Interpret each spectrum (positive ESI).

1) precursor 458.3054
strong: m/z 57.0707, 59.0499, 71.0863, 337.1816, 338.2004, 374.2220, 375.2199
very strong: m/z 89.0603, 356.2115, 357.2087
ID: Fragments with one fitting formula: 89.0603 C4H9O2+, 71.0863 C5H11+, 59.0499 C3H7O+, 57.0707 C4H9+. Commonly read as 89.0603 (polyethylene glycol unit), though other structures fit. Eluted at 2867 s.

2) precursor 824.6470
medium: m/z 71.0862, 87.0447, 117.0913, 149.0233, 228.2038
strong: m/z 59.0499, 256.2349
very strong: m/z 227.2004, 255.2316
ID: Fragments with one fitting formula: 71.0862 C5H11+, 59.0499 C3H7O+. Eluted at 2867 s.

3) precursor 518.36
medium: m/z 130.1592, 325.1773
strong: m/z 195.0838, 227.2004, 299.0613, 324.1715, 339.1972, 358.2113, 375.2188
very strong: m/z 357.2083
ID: Fragments with one fitting formula: 130.1592 C8H20N+. Eluted at 2868 s.

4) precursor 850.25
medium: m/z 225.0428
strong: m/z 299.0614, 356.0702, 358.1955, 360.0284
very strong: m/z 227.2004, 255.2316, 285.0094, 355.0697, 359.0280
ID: Likely siloxane background ion. Estimated probability 0.95. Eluted at 2870 s.

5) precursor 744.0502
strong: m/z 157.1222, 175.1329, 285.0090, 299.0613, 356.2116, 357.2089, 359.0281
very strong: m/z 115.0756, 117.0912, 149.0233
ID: Fragments with one fitting formula: 117.0912 C6H13O2+, 115.0756 C6H11O2+. Eluted at 2871 s.

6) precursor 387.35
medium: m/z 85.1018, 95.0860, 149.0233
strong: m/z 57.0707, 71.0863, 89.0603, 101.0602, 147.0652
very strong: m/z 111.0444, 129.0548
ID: Fragments with one fitting formula: 129.0548 C6H9O3+, 111.0444 C6H7O2+, 101.0602 C5H9O2+, 95.0860 C7H11+, 89.0603 C4H9O2+, 85.1018 C6H13+, 71.0863 C5H11+. Commonly read as 89.0603 (polyethylene glycol unit), though other structures fit. Eluted at 2872 s.

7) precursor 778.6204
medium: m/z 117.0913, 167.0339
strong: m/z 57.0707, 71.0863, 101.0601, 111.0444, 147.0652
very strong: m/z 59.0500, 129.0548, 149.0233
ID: Fragments with one fitting formula: 129.0548 C6H9O3+, 117.0913 C6H13O2+, 111.0444 C6H7O2+, 101.0601 C5H9O2+, 71.0863 C5H11+, 59.0500 C3H7O+. Eluted at 2872 s.

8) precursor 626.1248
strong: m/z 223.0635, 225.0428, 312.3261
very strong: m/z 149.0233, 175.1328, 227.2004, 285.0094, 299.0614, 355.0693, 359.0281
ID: Likely siloxane background ion. Estimated probability 0.95. Eluted at 2873 s.

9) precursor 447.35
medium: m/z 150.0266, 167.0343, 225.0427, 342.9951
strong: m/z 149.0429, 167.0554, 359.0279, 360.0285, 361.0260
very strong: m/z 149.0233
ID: Likely siloxane background ion. Estimated probability 0.95. Eluted at 2874 s.

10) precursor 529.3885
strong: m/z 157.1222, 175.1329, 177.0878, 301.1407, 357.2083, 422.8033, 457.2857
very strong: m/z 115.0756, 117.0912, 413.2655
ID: Fragments with one fitting formula: 117.0912 C6H13O2+, 115.0756 C6H11O2+. Eluted at 2874 s.

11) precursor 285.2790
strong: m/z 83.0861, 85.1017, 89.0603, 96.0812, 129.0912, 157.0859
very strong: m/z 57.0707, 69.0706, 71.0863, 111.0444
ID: Fragments with one fitting formula: 129.0912 C7H13O2+, 89.0603 C4H9O2+, 85.1017 C6H13+, 83.0861 C6H11+, 71.0863 C5H11+, 69.0706 C5H9+, 57.0707 C4H9+. Commonly read as 89.0603 (polyethylene glycol unit), though other structures fit. Eluted at 2875 s.

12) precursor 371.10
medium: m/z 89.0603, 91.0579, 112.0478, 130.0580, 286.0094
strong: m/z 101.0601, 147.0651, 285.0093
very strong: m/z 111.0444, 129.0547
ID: Fragments with one fitting formula: 111.0444 C6H7O2+, 101.0601 C5H9O2+. Eluted at 2876 s.

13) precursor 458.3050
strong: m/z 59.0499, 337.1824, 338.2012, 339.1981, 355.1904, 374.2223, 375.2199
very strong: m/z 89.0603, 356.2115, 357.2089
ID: Fragments with one fitting formula: 89.0603 C4H9O2+, 59.0499 C3H7O+. Commonly read as 89.0603 (polyethylene glycol unit), though other structures fit. Eluted at 2878 s.

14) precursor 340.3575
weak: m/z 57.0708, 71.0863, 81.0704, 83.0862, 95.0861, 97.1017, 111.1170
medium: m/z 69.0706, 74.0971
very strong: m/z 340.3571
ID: Fragments with one fitting formula: 111.1170 C8H15+, 97.1017 C7H13+, 95.0861 C7H11+, 83.0862 C6H11+, 81.0704 C6H9+, 74.0971 C4H12N+, 71.0863 C5H11+, 69.0706 C5H9+. Eluted at 2878 s.

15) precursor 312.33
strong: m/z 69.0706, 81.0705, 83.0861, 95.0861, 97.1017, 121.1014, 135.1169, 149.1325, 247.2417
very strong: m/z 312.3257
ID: Fragments with one fitting formula: 97.1017 C7H13+, 95.0861 C7H11+, 83.0861 C6H11+, 81.0705 C6H9+, 69.0706 C5H9+. Eluted at 2879 s.

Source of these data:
Organism: Theonella swinhoei
MS platform: Q Exactive
Material: whole sponge
Strain: yellow chemotype
Data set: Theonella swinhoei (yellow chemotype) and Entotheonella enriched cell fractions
